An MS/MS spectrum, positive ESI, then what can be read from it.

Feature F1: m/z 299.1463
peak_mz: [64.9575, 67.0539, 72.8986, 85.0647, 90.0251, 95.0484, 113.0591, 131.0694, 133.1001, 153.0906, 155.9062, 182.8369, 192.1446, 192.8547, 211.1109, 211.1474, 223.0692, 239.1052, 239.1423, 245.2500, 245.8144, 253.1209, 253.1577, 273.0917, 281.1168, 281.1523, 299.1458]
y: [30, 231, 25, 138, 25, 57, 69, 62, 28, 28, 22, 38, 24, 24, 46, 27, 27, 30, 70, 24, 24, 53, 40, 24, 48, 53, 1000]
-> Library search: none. Tentative formulas, best first: C19H23OS+, score 0.16. By mass alone: 113.0591 C6H9O2+, 85.0647 C5H9O+, 67.0539 C5H7+. Elutes at 595 s.

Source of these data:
Source given for the study: environmental samples
Mass spectrometer: Q Exactive
Study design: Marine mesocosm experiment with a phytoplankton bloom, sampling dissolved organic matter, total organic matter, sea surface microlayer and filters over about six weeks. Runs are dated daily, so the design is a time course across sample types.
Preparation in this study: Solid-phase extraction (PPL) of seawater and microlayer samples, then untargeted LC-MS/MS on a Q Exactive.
Setting: seaspray mesocosm
Extract: solid-phase extraction (PPL)
Material: sea surface microlayer
Title: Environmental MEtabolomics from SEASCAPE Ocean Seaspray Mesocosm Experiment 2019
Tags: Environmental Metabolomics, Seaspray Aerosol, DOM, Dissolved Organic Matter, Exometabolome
